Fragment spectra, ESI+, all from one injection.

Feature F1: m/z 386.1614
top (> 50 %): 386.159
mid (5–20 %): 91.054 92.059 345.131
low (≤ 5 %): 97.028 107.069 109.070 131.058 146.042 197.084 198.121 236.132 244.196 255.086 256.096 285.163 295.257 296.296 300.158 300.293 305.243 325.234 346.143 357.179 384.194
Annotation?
Best ion formula, uncertain: C22H20N5O2+. Estimated probability 0.79. RT = 6.4 min.
Peak assignments: 386.159: C22H20N5O2+ (precursor); 345.131: C20H17N4O2+ (loss of C2H3N); 255.086: C13H11N4O2+ (loss of C9H9N); 97.028: C5H5O2+; 91.054: C7H7+

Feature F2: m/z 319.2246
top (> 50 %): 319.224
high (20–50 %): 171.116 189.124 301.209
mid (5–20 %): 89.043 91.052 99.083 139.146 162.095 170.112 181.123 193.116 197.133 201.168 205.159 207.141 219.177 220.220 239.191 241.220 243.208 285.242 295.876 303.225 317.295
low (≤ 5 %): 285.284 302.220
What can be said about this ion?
Best ion formula, uncertain: C18H32NaO3+. A better scan would help confirm this. RT = 6.3 min

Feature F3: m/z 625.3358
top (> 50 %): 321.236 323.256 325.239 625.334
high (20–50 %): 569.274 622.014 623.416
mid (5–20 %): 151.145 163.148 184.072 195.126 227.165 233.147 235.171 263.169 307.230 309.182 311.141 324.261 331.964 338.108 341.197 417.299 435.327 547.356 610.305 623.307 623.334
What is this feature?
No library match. No formula scored well. Mass differences fit C4H8 to 569.274. Low-mass fragments fit 163.148 C12H19+. RT = 6.5 min

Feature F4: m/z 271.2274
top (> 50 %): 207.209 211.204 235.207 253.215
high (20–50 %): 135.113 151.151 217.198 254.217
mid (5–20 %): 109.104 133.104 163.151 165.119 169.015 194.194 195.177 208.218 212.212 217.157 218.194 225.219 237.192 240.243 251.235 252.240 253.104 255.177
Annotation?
C16H31O3+; most likely C16H30O3 as [M+H]+. No structure assigned. Estimated probability 0.84. RT = 6.3 min.
Peak assignments: 253.215: C16H29O2+ (loss of H2O); 235.207: C16H27O+ (loss of 2 H2O); 211.204: C14H27O+ (loss of C2H4O2); 207.209: C15H27+ (loss of CH2O2 + H2O)

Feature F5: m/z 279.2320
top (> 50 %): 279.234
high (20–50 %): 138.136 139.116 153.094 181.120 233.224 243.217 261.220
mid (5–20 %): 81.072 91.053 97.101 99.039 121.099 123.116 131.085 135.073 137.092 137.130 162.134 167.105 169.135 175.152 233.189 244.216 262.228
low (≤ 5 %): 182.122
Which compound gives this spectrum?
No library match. No formula scored well. Mass differences fit H2O to 261.220, C2H6O to 233.189. Low-mass fragments fit 97.101 C7H13+. RT = 6.4 min

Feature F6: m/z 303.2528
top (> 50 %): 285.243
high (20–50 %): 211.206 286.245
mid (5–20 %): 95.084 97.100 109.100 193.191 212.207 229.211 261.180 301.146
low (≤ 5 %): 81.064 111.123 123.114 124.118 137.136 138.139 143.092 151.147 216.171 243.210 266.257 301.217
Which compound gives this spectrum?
A weak lead: MG 14:0, C17H34O4, [M+H]+. A better scan would help confirm this. Estimated probability 0.53. RT = 6.4 min.
Peak assignments: 285.243: C17H33O3+ (loss of H2O); 211.206: C14H27O+ (loss of C3H8O3); 109.100: C8H13+ (loss of C9H22O4)

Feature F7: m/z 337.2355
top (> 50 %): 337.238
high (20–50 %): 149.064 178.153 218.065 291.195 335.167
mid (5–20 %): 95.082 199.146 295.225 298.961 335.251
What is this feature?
Best ion formula, uncertain: C20H33O4+. A better scan would help confirm this. RT = 6.5 min

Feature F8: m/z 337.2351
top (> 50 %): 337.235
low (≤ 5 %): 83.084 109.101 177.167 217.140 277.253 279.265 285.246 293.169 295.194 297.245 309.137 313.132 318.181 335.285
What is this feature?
Best ion formula, uncertain: C20H33O4+. A better scan would help confirm this. RT = 6.5 min

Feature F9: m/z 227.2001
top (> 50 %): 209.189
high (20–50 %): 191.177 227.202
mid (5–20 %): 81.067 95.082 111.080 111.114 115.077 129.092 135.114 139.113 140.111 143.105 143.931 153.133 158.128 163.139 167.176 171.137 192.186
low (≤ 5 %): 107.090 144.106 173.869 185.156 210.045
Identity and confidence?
C14H27O2+; most likely C14H26O2 as [M+H]+. No structure assigned. A better scan would help confirm this. Estimated probability 0.83. RT = 6.5 min.
Candidates for C14H26O2 [M+H]+, with the chance of each: delta-Tetradecalactone, CCCCCCCCCC1CCCC(=O)O1, p=0.17; not listed, p=0.83
Peak assignments: 227.202: C14H27O2+ (precursor); 209.189: C14H25O+ (loss of H2O); 171.137: C10H19O2+ (loss of C4H8); 143.105: C8H15O2+ (loss of C6H12); 129.092: C7H13O2+ (loss of C7H14); 111.080: C7H11O+ (loss of C7H16O)

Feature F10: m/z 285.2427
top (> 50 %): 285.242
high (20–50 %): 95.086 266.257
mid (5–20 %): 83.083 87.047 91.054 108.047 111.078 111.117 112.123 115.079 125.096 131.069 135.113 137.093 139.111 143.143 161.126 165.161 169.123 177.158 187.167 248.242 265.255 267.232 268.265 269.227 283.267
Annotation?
Best ion formula, uncertain: C17H33O3+. RT = 6.4 min

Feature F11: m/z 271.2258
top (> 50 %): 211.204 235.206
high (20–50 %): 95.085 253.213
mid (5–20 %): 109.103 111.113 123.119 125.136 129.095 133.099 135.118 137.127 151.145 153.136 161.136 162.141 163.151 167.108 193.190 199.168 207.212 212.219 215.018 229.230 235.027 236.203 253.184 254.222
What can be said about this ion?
C16H31O3+; most likely C16H30O3 as [M+H]+. No structure assigned. Estimated probability 0.80. RT = 6.3 min.
Peak assignments: 235.206: C16H27O+ (loss of 2 H2O); 211.204: C14H27O+ (loss of C2H4O2); 207.212: C15H27+ (loss of CH2O2 + H2O); 199.168: C12H23O2+ (loss of C4H8O); 135.118: C10H15+ (loss of C6H16O3); 95.085: C7H11+ (loss of C9H20O3)

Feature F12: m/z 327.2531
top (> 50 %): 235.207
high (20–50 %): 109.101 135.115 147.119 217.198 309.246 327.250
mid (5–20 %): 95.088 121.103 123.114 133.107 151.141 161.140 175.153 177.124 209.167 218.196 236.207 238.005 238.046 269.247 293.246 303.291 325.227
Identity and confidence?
Likely the lipid MG 16:2 (C19H34O4, [M+H]+). Some main peaks are unassigned, so the spectrum may be mixed. RT = 6.4 min

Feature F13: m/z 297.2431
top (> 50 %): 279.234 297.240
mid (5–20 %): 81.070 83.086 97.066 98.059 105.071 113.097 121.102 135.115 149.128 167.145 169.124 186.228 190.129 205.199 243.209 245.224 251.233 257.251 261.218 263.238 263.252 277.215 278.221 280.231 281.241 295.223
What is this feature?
Best ion formula, uncertain: C18H33O3+. A better scan would help confirm this. RT = 6.4 min

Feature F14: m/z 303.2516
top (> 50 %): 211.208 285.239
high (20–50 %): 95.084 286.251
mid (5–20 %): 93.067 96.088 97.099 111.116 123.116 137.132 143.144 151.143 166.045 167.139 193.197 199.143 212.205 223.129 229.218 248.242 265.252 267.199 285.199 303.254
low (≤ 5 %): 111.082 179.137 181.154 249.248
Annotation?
Ion formula C17H35O4+; adduct and structure open. A better scan would help confirm this. RT = 6.4 min

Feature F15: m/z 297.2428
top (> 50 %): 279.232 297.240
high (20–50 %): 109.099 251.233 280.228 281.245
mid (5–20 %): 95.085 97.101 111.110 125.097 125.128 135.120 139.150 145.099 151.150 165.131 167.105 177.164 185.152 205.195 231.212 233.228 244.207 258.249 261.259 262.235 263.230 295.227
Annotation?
Ion formula C18H33O3+; adduct and structure open. RT = 6.5 min

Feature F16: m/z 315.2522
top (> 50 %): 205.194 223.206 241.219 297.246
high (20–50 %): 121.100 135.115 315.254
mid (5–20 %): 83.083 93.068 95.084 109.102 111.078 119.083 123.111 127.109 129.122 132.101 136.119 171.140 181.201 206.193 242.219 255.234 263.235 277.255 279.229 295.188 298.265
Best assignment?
A weak lead: MG 15:1, C18H34O4, [M+H]+. A better scan would help confirm this. Estimated probability 0.54. RT = 6.4 min.
Peak assignments: 315.254: C18H35O4+ (precursor); 255.234: C16H31O2+ (loss of C2H4O2); 223.206: C15H27O+ (loss of C3H8O3); 205.194: C15H25+ (loss of C3H10O4); 121.100: C9H13+ (loss of C9H22O4); 109.102: C8H13+

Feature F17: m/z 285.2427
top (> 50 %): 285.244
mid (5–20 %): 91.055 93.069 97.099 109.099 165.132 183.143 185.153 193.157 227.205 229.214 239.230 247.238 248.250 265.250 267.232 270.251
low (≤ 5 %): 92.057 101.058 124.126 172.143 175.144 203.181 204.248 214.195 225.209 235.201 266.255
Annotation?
Best ion formula, uncertain: C17H33O3+. RT = 6.4 min

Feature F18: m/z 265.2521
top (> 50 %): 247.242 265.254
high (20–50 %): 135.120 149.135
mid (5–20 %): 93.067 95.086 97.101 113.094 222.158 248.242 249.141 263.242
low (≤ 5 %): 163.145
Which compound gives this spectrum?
C18H33O+; most likely C18H32O as [M+H]+. No structure assigned. RT = 6.5 min

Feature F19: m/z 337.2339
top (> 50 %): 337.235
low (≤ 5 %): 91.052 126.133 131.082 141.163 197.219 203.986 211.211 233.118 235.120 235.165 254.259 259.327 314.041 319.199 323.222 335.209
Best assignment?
Best ion formula, uncertain: C20H33O4+. A better scan would help confirm this. RT = 6.5 min

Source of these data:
Source: Homo sapiens
Acquired on: maXis
Preparation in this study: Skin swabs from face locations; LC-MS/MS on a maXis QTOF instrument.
Time: day 14, 0 hours after use
Treatment: Colgate facial cleanser
Material: facial skin swab
Dataset: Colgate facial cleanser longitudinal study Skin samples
Tags: Facial cleanser, skin, temporal
MassIVE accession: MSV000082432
